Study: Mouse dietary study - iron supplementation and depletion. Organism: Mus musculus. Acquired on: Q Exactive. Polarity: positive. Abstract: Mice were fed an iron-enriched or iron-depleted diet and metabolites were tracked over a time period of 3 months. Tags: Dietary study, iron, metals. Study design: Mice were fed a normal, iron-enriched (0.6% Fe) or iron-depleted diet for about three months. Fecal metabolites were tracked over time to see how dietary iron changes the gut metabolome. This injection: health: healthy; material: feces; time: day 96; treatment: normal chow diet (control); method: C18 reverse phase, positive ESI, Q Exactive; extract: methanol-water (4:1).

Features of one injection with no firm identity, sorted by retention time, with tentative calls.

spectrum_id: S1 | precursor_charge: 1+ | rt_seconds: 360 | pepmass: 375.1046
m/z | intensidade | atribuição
95.0610 | 4 | C5H7N2+
133.0320 | 15 | C5H9O2S+
140.0581 | 41 | C6H8N2O2+•
159.0922 | 5 | C10H11N2+
161.1086 | 4 | 
166.0743 | 4 | 
205.0971 | 6 | C11H13N2O2+
214.0768 | 10 | C9H14N2O2S+•
225.0694 | 25 | C10H13N2O2S+
232.0969 | 3 | 
253.1006 | 42 | C12H17N2O2S+
301.1039 | 100 | C13H21N2O2S2+ (loss of C2H2O3)
321.2208 | 6 | 
327.1011 | 54 | C14H19N2O5S+ (loss of CH4S)
339.2318 | 11 | 
347.1093 | 46 | C14H23N2O4S2+ (loss of CO)
357.2419 | 5 | 
375.1049 | 5 | precursor
END
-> C15H23N2O5S2+; most likely C15H22N2O5S2 as [M+H]+. No structure assigned. Likely class: Carboxylic acids and derivatives.

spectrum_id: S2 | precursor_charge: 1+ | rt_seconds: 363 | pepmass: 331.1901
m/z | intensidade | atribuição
75.0448 | 4 | C3H7O2+
81.0705 | 3 | 
95.0861 | 5 | C7H11+
169.1016 | 3 | 
173.0963 | 8 | C12H13O+
187.1118 | 5 | C13H15O+
197.0961 | 3 | 
199.1118 | 4 | C14H15O+
209.1324 | 14 | C16H17+
211.1120 | 48 | C15H15O+
211.1480 | 5 | C16H19+
225.1275 | 4 | 
249.1641 | 13 | C19H21+ (loss of CH6O4)
254.1668 | 4 | 
267.1745 | 100 | C19H23O+ (loss of CH2O2 + H2O)
285.1848 | 41 | C19H25O2+ (loss of CH2O2)
313.1810 | 8 | C20H25O3+ (loss of H2O)
331.1904 | 12 | precursor
END
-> Tentatively 15-Hydroxy-7-oxodehydroabietic acid, CC(C)(O)c1ccc2c(c1)C(=O)CC1C(C)(C(=O)O)CCCC21C or a related isomer (C20H26O4, [M+H]+). Likely class: Prenol lipids.
Possible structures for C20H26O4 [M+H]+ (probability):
- 15-Hydroxy-7-oxodehydroabietic acid, CC(C)(O)c1ccc2c(c1)C(=O)CC1C(C)(C(=O)O)CCCC21C, p=0.24
- C=C(CO)c1ccc2c(c1)C(O)CC1C(C)(C(=O)O)CCCC21C, p=0.12
- not listed, p=0.64

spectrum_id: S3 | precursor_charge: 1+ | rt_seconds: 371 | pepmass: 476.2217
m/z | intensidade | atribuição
89.0425 | 2 | 
89.0603 | 14 | 
116.0710 | 28 | C5H10NO2+
117.0373 | 72 | C5H9OS+
133.0861 | 10 | 
136.0757 | 2 | 
186.0948 | 12 | C9H16NOS+
213.1236 | 100 | C10H17N2O3+
214.0900 | 32 | C10H16NO2S+
361.1589 | 3 | 
459.2803 | 3 | 
END
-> Best ion formula, uncertain: C24H34N3O5S+.

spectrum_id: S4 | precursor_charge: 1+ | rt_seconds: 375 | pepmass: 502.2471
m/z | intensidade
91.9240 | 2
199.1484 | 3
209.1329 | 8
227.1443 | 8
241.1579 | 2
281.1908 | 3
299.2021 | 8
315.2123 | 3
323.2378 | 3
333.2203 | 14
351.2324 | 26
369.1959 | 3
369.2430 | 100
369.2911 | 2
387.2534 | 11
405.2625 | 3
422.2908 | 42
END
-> Ion formula C24H40NO8S+; adduct and structure open.

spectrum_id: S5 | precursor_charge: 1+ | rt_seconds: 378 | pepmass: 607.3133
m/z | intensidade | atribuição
124.0760 | 8 | C7H10NO+
164.0706 | 7 | C9H10NO2+
180.1021 | 100 | C10H14NO2+
182.0813 | 7 | C9H12NO3+
287.1397 | 5 | C16H19N2O3+
303.1705 | 47 | C17H23N2O3+
315.1338 | 3 | 
482.2286 | 12 | C26H32N3O6+
END
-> C33H43N4O7+; most likely C33H42N4O7 as [M+H]+. No structure assigned. Likely class: Tetrapyrroles and derivatives.

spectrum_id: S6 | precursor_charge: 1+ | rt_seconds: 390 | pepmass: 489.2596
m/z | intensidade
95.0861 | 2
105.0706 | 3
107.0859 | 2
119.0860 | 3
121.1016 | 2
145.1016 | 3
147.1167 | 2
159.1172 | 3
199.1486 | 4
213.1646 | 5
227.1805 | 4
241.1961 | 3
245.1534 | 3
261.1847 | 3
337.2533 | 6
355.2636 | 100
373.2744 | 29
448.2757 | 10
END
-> Best ion formula, uncertain: C24H42O8P+.

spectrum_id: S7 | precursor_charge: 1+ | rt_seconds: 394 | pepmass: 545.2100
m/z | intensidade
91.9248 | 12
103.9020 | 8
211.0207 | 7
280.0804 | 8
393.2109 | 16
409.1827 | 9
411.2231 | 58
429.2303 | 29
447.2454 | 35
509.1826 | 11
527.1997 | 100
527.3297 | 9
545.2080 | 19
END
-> Neutral losses: H2O to 527.1997. Candidate ion formulas, none certain: C31H33N2O5S+, score 0.34; C29H32F3N2O3S+, score 0.09; C23H37N4O7S2+, score 0.09.

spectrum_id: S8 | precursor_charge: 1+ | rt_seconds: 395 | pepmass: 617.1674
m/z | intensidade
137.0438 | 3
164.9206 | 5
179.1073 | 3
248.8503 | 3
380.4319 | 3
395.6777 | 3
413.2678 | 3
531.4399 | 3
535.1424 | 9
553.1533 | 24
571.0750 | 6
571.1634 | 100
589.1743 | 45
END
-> Neutral losses: CO to 589.1743, CH2O2 to 571.1634, CH2O2 + H2O to 553.1533. Candidate ion formulas, none certain: C21H33N2O19+, score 0.54; C33H29O12+, score 0.28; C24H34NaO17+, score 0.13. The first would be C21H32N2O19 as [M+H]+. If C21H33N2O19+: assigned ions: 589.1743 C20H33N2O18+, 571.1634 C20H31N2O17+, 553.1533 C20H29N2O16+, 535.1424 C20H27N2O15+.
